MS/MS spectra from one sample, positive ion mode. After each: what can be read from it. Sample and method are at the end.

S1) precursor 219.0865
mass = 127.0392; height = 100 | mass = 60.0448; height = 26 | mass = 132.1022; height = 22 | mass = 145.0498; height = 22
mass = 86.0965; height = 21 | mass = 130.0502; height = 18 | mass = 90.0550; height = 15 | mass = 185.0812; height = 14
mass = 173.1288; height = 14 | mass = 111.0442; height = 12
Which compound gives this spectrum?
Small ions: 145.0498 C6H9O4+, 127.0392 C6H7O3+, 111.0442 C6H7O2+, 90.0550 C3H8NO2+, 60.0448 C2H6NO+. No formula scored well. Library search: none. It comes off at 0.7 min.

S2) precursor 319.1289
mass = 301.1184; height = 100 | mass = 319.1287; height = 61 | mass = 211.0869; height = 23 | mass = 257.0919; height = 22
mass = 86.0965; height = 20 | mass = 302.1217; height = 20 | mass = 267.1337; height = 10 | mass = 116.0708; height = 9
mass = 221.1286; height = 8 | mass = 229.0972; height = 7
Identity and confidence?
Tentative composition C16H19N2O5+. This spectrum alone may not be enough to confirm it. (p = 0.71). It comes off at 0.7 min.
Peak formulas, by exact mass: 86.0965 C5H12N+; 116.0708 C5H10NO2+; 211.0869 C13H11N2O+ (loss of C3H8O4); 221.1286 C12H17N2O2+ (loss of C4H2O3); 229.0972 C13H13N2O2+ (loss of C3H6O3); 257.0919 C14H13N2O3+ (loss of C2H6O2); 301.1184 C16H17N2O4+ (loss of H2O); 319.1287 C16H19N2O5+ (precursor)

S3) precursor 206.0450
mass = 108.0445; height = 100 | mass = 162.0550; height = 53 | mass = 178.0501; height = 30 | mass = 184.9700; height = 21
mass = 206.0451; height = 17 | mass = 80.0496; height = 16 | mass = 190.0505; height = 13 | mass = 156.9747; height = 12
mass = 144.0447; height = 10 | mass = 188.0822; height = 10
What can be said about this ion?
C10H8NO4+; most likely C10H7NO4 as [M+H]+. No structure assigned. (p = 0.76). It comes off at 0.7 min.
Peak formulas, by exact mass: 108.0445 C6H6NO+ (loss of C4H2O3); 144.0447 C9H6NO+ (loss of CH2O3); 162.0550 C9H8NO2+ (loss of CO2); 178.0501 C9H8NO3+ (loss of CO); 206.0451 C10H8NO4+ (precursor)

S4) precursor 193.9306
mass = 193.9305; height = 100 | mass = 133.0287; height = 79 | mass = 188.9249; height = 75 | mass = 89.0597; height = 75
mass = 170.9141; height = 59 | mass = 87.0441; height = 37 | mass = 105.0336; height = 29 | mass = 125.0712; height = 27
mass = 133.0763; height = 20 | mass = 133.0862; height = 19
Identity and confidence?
No formula scored well. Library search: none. It comes off at 0.7 min.

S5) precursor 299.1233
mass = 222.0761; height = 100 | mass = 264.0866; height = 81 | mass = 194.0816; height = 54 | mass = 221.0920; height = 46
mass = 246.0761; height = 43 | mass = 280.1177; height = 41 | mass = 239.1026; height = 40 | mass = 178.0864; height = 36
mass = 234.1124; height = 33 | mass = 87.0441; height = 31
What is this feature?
Tentative composition C13H19N2O6+. A better scan would help confirm this. (p = 0.69). It comes off at 0.7 min.
Peak formulas, by exact mass: 87.0441 C4H7O2+; 178.0864 C10H12NO2+ (loss of C3H7NO4); 194.0816 C10H12NO3+ (loss of C3H7NO3); 221.0920 C11H13N2O3+ (loss of C2H6O3); 222.0761 C11H12NO4+ (loss of C2H7NO2); 239.1026 C11H15N2O4+ (loss of C2H4O2); 246.0761 C13H12NO4+ (loss of 2 H2O + NH3); 264.0866 C13H14NO5+ (loss of H2O + NH3)

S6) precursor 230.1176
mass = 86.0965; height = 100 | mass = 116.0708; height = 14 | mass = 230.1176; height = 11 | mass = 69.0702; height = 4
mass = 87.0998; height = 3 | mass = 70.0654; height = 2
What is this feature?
C14H16NO2+; most likely C14H15NO2 as [M+H]+. No structure assigned. It comes off at 0.7 min.

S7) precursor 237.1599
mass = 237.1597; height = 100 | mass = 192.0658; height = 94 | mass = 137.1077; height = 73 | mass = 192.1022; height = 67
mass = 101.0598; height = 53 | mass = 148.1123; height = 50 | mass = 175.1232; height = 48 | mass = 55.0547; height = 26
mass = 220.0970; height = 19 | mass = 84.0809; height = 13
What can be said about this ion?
Tentative composition C13H21N2O2+. (p = 0.75). It comes off at 0.7 min.
Peak formulas, by exact mass: 55.0547 C4H7+ (loss of C9H14N2O2); 84.0809 C5H10N+ (loss of C8H11NO2); 101.0598 C5H9O2+ (loss of C8H12N2); 137.1077 C8H13N2+ (loss of C5H8O2); 148.1123 C10H14N+ (loss of C3H7NO2); 175.1232 C11H15N2+ (loss of C2H6O2); 192.1022 C11H14NO2+ (loss of C2H7N); 237.1597 C13H21N2O2+ (precursor)

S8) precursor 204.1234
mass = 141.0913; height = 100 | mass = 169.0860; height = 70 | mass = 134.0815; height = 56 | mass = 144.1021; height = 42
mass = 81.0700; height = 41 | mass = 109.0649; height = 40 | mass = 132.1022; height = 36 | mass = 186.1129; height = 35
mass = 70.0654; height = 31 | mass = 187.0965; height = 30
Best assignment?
Ion formula C9H18NO4+; adduct and structure open. A better scan would help confirm this. (p = 0.97). It comes off at 0.8 min.
Peak formulas, by exact mass: 70.0654 C4H8N+ (loss of C5H10O4); 81.0700 C6H9+ (loss of C3H9NO4); 109.0649 C7H9O+ (loss of C2H9NO3); 132.1022 C6H14NO2+ (loss of C3H4O2); 134.0815 C5H12NO3+ (loss of C4H6O); 141.0913 C8H13O2+ (loss of CH5NO2); 144.1021 C7H14NO2+ (loss of C2H4O2); 169.0860 C9H13O3+ (loss of H2O + NH3); 186.1129 C9H16NO3+ (loss of H2O); 187.0965 C9H15O4+ (loss of NH3)

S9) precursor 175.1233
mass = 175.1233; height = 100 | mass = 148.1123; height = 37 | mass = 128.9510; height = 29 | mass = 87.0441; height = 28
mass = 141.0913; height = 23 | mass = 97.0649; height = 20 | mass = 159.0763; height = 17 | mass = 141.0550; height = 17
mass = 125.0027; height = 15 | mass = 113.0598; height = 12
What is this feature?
Ion formula C11H15N2+; adduct and structure open. May be an in-source fragment. It comes off at 0.8 min.

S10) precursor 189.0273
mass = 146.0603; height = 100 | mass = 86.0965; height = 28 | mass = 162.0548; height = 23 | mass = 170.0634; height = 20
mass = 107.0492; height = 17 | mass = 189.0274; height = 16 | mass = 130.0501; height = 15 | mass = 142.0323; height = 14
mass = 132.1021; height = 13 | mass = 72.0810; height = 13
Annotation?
Tentative composition C7H6N2NaO3+. This ion alone may not settle the call. Much of the strong signal is not assigned to this ion. It comes off at 0.8 min.

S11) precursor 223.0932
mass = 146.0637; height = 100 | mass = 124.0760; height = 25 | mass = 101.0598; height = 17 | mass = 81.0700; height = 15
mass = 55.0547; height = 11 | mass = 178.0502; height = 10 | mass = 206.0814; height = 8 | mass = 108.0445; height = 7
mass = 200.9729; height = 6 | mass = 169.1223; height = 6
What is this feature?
Small ions: 101.0598 C5H9O2+, 81.0700 C6H9+, 55.0547 C4H7+. No formula scored well. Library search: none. It comes off at 0.8 min.

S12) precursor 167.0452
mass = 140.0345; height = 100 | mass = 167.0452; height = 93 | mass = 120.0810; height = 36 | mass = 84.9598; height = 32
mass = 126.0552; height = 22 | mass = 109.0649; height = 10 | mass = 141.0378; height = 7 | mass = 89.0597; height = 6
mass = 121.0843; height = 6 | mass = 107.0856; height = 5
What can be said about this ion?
C7H7N2O3+; most likely C7H6N2O3 as [M+H]+. No structure assigned. It comes off at 0.9 min.

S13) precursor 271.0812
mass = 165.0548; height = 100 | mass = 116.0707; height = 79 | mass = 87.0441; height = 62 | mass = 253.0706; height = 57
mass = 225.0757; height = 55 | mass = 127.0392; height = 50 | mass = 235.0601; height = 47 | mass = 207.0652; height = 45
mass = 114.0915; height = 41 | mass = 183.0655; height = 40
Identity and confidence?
Precursor loses H2O to 253.0706, 2 H2O to 235.0601, CH2O2 to 225.0757, CH2O2 + H2O to 207.0652. Small ions: 127.0392 C6H7O3+, 116.0707 C5H10NO2+, 87.0441 C4H7O2+. No formula scored well. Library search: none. It comes off at 0.9 min.

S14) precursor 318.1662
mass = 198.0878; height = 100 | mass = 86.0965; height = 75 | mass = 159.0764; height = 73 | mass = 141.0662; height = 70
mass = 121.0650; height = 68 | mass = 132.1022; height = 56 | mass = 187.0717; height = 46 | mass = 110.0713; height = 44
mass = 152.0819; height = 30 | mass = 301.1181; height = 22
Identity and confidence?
Tentative composition C13H24N3O6+. (p = 0.66). It comes off at 0.9 min.
Peak formulas, by exact mass: 86.0965 C5H12N+; 110.0713 C5H8N3+; 121.0650 C8H9O+ (loss of C5H15N3O5); 132.1022 C6H14NO2+ (loss of C7H10N2O4); 141.0662 C6H9N2O2+ (loss of C7H15NO4); 152.0819 C7H10N3O+ (loss of C6H14O5); 159.0764 C6H11N2O3+ (loss of C7H13NO3); 187.0717 C7H11N2O4+ (loss of C6H13NO2); 198.0878 C8H12N3O3+ (loss of C5H12O3)
Structure candidates for C13H23N3O6 [M+H]+, most likely first: 14% Gly-Glu-Leu, CC(C)CC(NC(=O)C(CCC(=O)O)NC(=O)CN)C(=O)O; 12% Asp-Ala-Ile, CCC(C)C(NC(=O)C(C)NC(=O)C(N)CC(=O)O)C(=O)O; 7% Gly-Glu-Ile, CCC(C)C(NC(=O)C(CCC(=O)O)NC(=O)CN)C(=O)O; 6% Ala-Asp-Leu, CC(C)CC(NC(=O)C(CC(=O)O)NC(=O)C(C)N)C(=O)O; 5% Ala-Asp-Ile, CCC(C)C(NC(=O)C(CC(=O)O)NC(=O)C(C)N)C(=O)O; 56% none of these

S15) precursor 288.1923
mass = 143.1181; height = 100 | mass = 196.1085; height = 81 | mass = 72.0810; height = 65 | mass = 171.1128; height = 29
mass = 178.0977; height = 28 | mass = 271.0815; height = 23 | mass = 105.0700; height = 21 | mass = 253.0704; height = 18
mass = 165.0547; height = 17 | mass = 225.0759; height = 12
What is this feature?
C13H26N3O4+; most likely C13H25N3O4 as [M+H]+. No structure assigned. A better scan would help confirm this. (p = 0.86). It comes off at 1.0 min.
Peak formulas, by exact mass: 72.0810 C4H10N+; 105.0700 C8H9+ (loss of C5H17N3O4); 143.1181 C7H15N2O+ (loss of C6H11NO3); 171.1128 C8H15N2O2+ (loss of C5H11NO2)
Structure candidates for C13H25N3O4 [M+H]+, most likely first: 41% Ala-Val-Val, CC(N)C(=O)NC(C(=O)NC(C(=O)O)C(C)C)C(C)C; 59% none of these

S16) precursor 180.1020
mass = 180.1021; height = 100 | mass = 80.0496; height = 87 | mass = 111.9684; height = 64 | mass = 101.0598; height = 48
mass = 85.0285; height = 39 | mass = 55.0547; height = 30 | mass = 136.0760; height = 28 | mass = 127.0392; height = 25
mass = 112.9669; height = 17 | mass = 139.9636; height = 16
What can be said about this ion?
Small ions: 136.0760 C8H10NO+, 101.0598 C5H9O2+, 85.0285 C4H5O2+, 80.0496 C5H6N+, 55.0547 C4H7+. No formula scored well. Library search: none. It comes off at 1.0 min.

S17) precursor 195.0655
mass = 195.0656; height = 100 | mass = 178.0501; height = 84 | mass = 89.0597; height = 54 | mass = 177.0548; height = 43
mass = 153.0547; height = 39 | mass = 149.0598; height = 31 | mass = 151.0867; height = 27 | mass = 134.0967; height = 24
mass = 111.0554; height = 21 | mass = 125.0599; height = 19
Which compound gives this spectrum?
Precursor loses H2O to 177.0548, C2H2O to 153.0547, CH2O2 to 149.0598. Small ions: 153.0547 C8H9O3+, 125.0599 C7H9O2+, 89.0597 C4H9O2+. No formula scored well. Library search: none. It comes off at 1.0 min.

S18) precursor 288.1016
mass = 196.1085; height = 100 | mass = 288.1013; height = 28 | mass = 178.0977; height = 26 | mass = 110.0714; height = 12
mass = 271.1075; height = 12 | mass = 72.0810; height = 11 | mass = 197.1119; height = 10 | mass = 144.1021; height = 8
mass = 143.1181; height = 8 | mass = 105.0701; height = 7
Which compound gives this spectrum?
Small ions: 144.1021 C7H14NO2+, 143.1181 C7H15N2O+, 110.0714 C5H8N3+, 105.0701 C8H9+, 72.0810 C4H10N+. Formula candidates: C11H18N3O4S+ (82% of fragment height). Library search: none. It comes off at 1.0 min.

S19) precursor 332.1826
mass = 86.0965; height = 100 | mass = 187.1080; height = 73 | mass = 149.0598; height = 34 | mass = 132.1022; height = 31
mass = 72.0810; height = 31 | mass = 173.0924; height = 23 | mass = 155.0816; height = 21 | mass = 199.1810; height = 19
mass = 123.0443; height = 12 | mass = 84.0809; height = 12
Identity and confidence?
[M+H]+ of C14H25N3O6; a weak lead is Asp-Val-Val, CC(C)C(NC(=O)C(NC(=O)C(N)CC(=O)O)C(C)C)C(=O)O or something close to it. (p = 0.56). It comes off at 1.0 min.
Peak formulas, by exact mass: 72.0810 C4H10N+; 84.0809 C5H10N+; 86.0965 C5H12N+; 123.0443 C7H7O2+; 132.1022 C6H14NO2+; 149.0598 C9H9O2+ (loss of C5H17N3O4); 155.0816 C7H11N2O2+ (loss of C7H15NO4); 173.0924 C7H13N2O3+ (loss of C7H13NO3); 187.1080 C8H15N2O3+ (loss of C6H11NO3); 199.1810 C11H23N2O+ (loss of C3H3NO5)
Structure candidates for C14H25N3O6 [M+H]+, most likely first: 56% Asp-Val-Val, CC(C)C(NC(=O)C(NC(=O)C(N)CC(=O)O)C(C)C)C(=O)O; 44% none of these

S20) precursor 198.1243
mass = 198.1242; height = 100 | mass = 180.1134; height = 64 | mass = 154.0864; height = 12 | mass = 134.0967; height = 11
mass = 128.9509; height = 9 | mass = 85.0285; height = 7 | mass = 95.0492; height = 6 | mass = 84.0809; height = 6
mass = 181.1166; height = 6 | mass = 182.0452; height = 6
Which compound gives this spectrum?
Tentative composition C9H16N3O2+. This spectrum alone may not be enough to confirm it. (p = 0.64). It comes off at 1.1 min.
Peak formulas, by exact mass: 84.0809 C5H10N+ (loss of C4H6N2O2); 85.0285 C4H5O2+ (loss of C5H11N3); 95.0492 C6H7O+ (loss of C3H9N3O); 154.0864 C8H12NO2+ (loss of CH4N2); 180.1134 C9H14N3O+ (loss of H2O); 198.1242 C9H16N3O2+ (precursor)
Structure candidates for C9H15N3O2 [M+H]+, most likely first: 10% O=C(O)CCCNCCc1cnc[nH]1 (in silico); 90% none of these

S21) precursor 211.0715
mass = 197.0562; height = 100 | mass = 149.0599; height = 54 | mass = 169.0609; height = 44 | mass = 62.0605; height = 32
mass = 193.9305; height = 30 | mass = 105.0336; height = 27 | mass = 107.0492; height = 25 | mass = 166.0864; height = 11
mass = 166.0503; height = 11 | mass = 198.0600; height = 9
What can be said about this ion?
C9H11N2O4+; most likely C9H10N2O4 as [M+H]+. No structure assigned. (p = 0.79). It comes off at 1.2 min.
Peak formulas, by exact mass: 105.0336 C7H5O+ (loss of C2H6N2O3); 107.0492 C7H7O+ (loss of C2H4N2O3); 166.0503 C8H8NO3+ (loss of CH3NO); 169.0609 C7H9N2O3+ (loss of C2H2O); 197.0562 C8H9N2O4+ (loss of CH2)

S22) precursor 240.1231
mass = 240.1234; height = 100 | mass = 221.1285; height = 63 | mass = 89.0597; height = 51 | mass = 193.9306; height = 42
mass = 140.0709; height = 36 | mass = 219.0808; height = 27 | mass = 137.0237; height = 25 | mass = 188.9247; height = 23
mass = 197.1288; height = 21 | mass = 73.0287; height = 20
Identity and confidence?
Tentative composition C12H18NO4+. (p = 0.59). It comes off at 1.2 min.
Peak formulas, by exact mass: 73.0287 C3H5O2+ (loss of C9H13NO2); 89.0597 C4H9O2+ (loss of C8H9NO2); 137.0237 C7H5O3+ (loss of C5H13NO); 140.0709 C7H10NO2+ (loss of C5H8O2); 240.1234 C12H18NO4+ (precursor)

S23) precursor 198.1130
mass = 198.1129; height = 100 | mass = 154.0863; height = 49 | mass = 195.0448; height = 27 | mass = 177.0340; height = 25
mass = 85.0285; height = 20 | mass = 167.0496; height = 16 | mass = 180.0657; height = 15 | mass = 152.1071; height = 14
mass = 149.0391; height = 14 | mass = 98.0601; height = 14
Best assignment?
Precursor loses CH2O2 to 152.1071. Small ions: 154.0863 C8H12NO2+, 152.1071 C9H14NO+, 98.0601 C5H8NO+, 85.0285 C4H5O2+. No formula scored well. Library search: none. It comes off at 1.2 min.

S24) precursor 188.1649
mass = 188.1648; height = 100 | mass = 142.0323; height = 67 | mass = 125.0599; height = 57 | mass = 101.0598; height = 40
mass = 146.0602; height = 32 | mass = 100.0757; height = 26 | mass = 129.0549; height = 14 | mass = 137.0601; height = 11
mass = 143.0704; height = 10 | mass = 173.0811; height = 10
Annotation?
C10H22NO2+; most likely C10H21NO2 as [M+H]+. No structure assigned. Much of the strong signal is not assigned to this ion. It comes off at 1.2 min.

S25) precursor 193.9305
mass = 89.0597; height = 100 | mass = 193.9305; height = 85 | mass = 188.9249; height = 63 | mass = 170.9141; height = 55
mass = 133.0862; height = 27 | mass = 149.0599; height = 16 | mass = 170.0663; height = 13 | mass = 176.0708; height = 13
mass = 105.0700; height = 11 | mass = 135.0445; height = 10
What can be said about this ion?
No formula scored well. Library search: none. It comes off at 1.2 min.

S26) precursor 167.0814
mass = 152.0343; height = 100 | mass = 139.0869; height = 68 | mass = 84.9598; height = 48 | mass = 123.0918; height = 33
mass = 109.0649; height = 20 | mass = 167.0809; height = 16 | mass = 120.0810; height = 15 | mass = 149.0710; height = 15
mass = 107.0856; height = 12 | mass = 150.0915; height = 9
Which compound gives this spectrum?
C8H11N2O2+; most likely C8H10N2O2 as [M+H]+. No structure assigned. It comes off at 1.3 min.

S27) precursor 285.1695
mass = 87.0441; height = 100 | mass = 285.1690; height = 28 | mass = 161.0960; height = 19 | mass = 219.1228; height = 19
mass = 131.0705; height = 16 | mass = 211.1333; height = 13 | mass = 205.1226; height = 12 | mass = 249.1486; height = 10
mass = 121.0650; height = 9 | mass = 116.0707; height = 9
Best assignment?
C15H25O5+; most likely C15H24O5 as [M+H]+. No structure assigned. (p = 0.74). It comes off at 1.3 min.
Peak formulas, by exact mass: 87.0441 C4H7O2+ (loss of C11H18O3); 121.0650 C8H9O+ (loss of C7H16O4); 131.0705 C6H11O3+ (loss of C9H14O2); 205.1226 C13H17O2+ (loss of C2H8O3); 211.1333 C12H19O3+ (loss of C3H6O2); 219.1228 C10H19O5+ (loss of C5H6); 249.1486 C15H21O3+ (loss of 2 H2O); 285.1690 C15H25O5+ (precursor)

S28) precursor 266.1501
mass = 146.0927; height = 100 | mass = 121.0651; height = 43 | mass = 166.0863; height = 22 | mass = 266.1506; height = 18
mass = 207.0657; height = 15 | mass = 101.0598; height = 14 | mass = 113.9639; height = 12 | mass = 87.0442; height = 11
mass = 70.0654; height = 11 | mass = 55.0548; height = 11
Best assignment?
Tentative composition C13H20N3O3+. (p = 0.59). It comes off at 1.3 min.
Peak formulas, by exact mass: 55.0548 C4H7+; 70.0654 C4H8N+ (loss of C9H12N2O3); 87.0442 C4H7O2+ (loss of C9H13N3O); 101.0598 C5H9O2+ (loss of C8H11N3O); 121.0651 C8H9O+ (loss of C5H11N3O2); 146.0927 C5H12N3O2+ (loss of C8H8O); 166.0863 C9H12NO2+ (loss of C4H8N2O); 266.1506 C13H20N3O3+ (precursor)

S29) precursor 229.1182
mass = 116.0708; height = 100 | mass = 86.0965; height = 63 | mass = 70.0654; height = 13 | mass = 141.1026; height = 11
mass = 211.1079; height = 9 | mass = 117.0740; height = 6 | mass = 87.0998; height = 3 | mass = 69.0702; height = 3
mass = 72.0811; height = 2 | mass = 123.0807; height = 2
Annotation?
C10H17N2O4+; most likely C10H16N2O4 as [M+H]+. No structure assigned. Likely class: Carboxylic acids and derivatives. A better scan would help confirm this. (p = 0.75). It comes off at 1.4 min.
Peak formulas, by exact mass: 70.0654 C4H8N+ (loss of C6H9NO4); 86.0965 C5H12N+ (loss of C5H5NO4); 116.0708 C5H10NO2+ (loss of C5H7NO2); 141.1026 C7H13N2O+ (loss of C3H4O3); 211.1079 C10H15N2O3+ (loss of H2O)

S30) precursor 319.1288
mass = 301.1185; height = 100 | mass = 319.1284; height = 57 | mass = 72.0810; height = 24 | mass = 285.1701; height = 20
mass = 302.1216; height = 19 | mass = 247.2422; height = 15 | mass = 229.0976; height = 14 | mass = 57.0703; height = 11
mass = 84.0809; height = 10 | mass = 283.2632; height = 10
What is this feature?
Tentative composition C16H19N2O5+. A better scan would help confirm this. (p = 0.80). It comes off at 1.4 min.
Peak formulas, by exact mass: 57.0703 C4H9+; 72.0810 C4H10N+; 84.0809 C5H10N+; 229.0976 C13H13N2O2+ (loss of C3H6O3); 301.1185 C16H17N2O4+ (loss of H2O); 319.1284 C16H19N2O5+ (precursor)
Structure candidates for C16H18N2O5 [M+H]+, most likely first: 7% OCc1cc2c([nH]c3ccccc32)c(C(O)C(O)C(O)CO)n1; 3% 1-(1H-perimidin-2-yl)pentane-1,2,3,4,5-pentol, OCC(O)C(O)C(O)C(O)C1=Nc2cccc3cccc(c23)N1; 90% none of these

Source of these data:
Sample origin: Homo sapiens
Instrument: Q Exactive
Study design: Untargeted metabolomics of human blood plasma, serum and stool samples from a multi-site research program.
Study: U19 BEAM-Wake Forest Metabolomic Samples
Keywords: Serum, Plasma, Fecal
